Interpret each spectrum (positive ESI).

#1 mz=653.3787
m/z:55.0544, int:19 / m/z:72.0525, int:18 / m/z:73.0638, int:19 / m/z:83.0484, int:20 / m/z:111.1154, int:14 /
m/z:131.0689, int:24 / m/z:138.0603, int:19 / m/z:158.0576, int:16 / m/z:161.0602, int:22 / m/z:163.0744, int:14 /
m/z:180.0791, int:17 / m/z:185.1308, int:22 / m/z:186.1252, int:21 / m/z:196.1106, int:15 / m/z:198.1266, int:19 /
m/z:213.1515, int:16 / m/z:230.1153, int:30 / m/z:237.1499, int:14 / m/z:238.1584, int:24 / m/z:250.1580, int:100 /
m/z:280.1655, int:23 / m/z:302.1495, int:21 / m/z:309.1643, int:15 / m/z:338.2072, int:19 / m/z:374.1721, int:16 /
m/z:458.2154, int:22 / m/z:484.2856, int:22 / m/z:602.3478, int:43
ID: Fragments with one fitting formula: 55.0544 C4H7+. tR 6.9 min.

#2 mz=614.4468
m/z:55.0543, int:5, id:C4H7+ / m/z:57.0705, int:32, id:C4H9+ / m/z:71.0480, int:8 / m/z:71.0863, int:26, id:C5H11+ / m/z:73.0271, int:10 /
m/z:81.0703, int:23, id:C6H9+ / m/z:87.0435, int:10, id:C4H7O2+ / m/z:89.0597, int:21, id:C4H9O2+ / m/z:95.0833, int:6 / m/z:107.0866, int:6 /
m/z:126.1257, int:3 / m/z:133.0834, int:7 / m/z:178.0874, int:3 / m/z:182.0965, int:8, id:C13H12N+ / m/z:183.1201, int:9 /
m/z:198.1256, int:10 / m/z:226.1199, int:4 / m/z:227.1998, int:100, id:C14H27O2+ / m/z:228.2053, int:16 / m/z:235.1446, int:2 /
m/z:245.0027, int:8 / m/z:246.1240, int:4 / m/z:255.1346, int:12 / m/z:391.1652, int:3 / m/z:421.1285, int:6
ID: [M+NH4]+ of C30H60O11; a weak lead is CCCCCCCCCCCC(=O)OCCOCCOCCOCCOCCOCCOCCOCCOCCO or something close to it. Class: Fatty Acyls. (p = 0.62). tR 6.9 min.
Candidates for C30H60O11 [M+NH4]+, with the chance of each: CCCCCCCCCCCC(=O)OCCOCCOCCOCCOCCOCCOCCOCCOCCO: 0.62; none of these: 0.38

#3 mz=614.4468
m/z:89.0592, int:15, id:C4H9O2+ / m/z:133.0855, int:9, id:C6H13O3+ / m/z:162.1212, int:4 / m/z:179.1278, int:5, id:C8H19O4+ / m/z:206.0644, int:2 /
m/z:221.1358, int:2 / m/z:227.1993, int:100, id:C14H27O2+ / m/z:228.2032, int:24 / m/z:229.2033, int:3 / m/z:339.1429, int:3 /
m/z:412.2235, int:3 / m/z:477.3524, int:4 / m/z:484.2495, int:2 / m/z:509.3636, int:4 / m/z:571.4235, int:2 /
m/z:597.4170, int:13, id:C30H61O11+ loss of NH3 / m/z:598.4180, int:2 / m/z:599.4329, int:3 / m/z:614.4435, int:13, id:C30H64NO11+ (precursor)
ID: [M+NH4]+ of C30H60O11; a weak lead is CCCCCCCCCCCC(=O)OCCOCCOCCOCCOCCOCCOCCOCCOCCO or something close to it. (p = 0.70). tR 6.9 min.
Candidates for C30H60O11 [M+NH4]+, with the chance of each: CCCCCCCCCCCC(=O)OCCOCCOCCOCCOCCOCCOCCOCCOCCO: 0.70; none of these: 0.30

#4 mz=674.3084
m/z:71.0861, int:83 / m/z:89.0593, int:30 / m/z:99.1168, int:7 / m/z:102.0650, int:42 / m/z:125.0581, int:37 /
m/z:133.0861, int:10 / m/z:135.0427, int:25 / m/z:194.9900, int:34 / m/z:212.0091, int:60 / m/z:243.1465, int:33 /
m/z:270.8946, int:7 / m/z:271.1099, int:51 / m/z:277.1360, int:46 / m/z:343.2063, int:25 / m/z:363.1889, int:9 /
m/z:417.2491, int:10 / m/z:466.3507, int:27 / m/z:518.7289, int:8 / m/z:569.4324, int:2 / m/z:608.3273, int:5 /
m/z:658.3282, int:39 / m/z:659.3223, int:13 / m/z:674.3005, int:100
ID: Fragments with one fitting formula: 133.0861 C6H13O3+, 99.1168 C7H15+, 89.0593 C4H9O2+, 71.0861 C5H11+. tR 6.8 min.

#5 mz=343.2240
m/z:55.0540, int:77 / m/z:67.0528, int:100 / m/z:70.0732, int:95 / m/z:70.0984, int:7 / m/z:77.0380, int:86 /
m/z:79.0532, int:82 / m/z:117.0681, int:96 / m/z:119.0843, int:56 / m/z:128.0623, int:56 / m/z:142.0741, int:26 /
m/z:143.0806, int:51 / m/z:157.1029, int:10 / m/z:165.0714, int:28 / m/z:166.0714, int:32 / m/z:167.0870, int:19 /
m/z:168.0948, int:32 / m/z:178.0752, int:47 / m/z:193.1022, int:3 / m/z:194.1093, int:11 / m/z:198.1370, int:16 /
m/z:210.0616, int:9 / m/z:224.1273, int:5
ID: Fragments with one fitting formula: 143.0806 C6H11N2O2+, 77.0380 C6H5+, 55.0540 C4H7+. tR 6.9 min.

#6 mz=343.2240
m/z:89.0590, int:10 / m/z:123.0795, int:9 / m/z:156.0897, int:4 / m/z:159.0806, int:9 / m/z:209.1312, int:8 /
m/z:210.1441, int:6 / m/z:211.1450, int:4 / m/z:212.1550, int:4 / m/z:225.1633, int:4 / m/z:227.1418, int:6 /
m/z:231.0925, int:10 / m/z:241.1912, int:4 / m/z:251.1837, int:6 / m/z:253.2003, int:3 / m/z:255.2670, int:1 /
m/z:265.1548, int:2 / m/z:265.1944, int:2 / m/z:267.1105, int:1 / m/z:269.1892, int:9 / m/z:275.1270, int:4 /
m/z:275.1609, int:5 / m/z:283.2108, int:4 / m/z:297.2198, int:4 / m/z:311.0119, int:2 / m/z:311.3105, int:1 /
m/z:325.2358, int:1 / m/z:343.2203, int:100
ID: Mass differences fit CH2O2 to 297.2198, C5H8 to 275.1609. Fragments with one fitting formula: 89.0590 C4H9O2+. tR 6.9 min.

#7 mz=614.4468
m/z:58.0755, int:6 / m/z:89.0600, int:4, id:C4H9O2+ / m/z:89.1149, int:3 / m/z:91.0751, int:3 / m/z:133.0866, int:11, id:C6H13O3+ /
m/z:134.0871, int:4 / m/z:177.1109, int:4 / m/z:179.1278, int:3 / m/z:227.1993, int:100, id:C14H27O2+ / m/z:228.2025, int:16 /
m/z:237.1484, int:2 / m/z:260.9903, int:6 / m/z:315.2526, int:3 / m/z:344.0545, int:2 / m/z:353.2119, int:2 /
m/z:414.2046, int:5 / m/z:465.3378, int:2 / m/z:568.2961, int:2 / m/z:571.2502, int:3 / m/z:597.4270, int:5 /
m/z:598.4224, int:4 / m/z:599.4294, int:3 / m/z:614.4504, int:8, id:C30H64NO11+ (precursor)
ID: [M+NH4]+ of C30H60O11; a weak lead is CCCCCCCCCCCC(=O)OCCOCCOCCOCCOCCOCCOCCOCCOCCO or something close to it. (p = 0.67). tR 6.9 min.
Candidates for C30H60O11 [M+NH4]+, with the chance of each: CCCCCCCCCCCC(=O)OCCOCCOCCOCCOCCOCCOCCOCCOCCO: 0.67; none of these: 0.33

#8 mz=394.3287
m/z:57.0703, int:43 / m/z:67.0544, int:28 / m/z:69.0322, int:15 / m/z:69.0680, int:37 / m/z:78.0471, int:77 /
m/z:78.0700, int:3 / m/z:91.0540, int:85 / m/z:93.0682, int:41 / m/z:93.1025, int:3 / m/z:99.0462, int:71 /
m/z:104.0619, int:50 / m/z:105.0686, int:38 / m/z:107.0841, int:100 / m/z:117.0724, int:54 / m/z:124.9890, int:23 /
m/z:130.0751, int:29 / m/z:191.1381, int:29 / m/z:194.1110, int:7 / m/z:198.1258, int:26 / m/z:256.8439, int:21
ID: Fragments with one fitting formula: 91.0540 C7H7+, 67.0544 C5H7+, 57.0703 C4H9+. tR 6.8 min.

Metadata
Source: Tolypocladium inflatum
MS platform: 6545 Q-TOF LC/MS
Preparation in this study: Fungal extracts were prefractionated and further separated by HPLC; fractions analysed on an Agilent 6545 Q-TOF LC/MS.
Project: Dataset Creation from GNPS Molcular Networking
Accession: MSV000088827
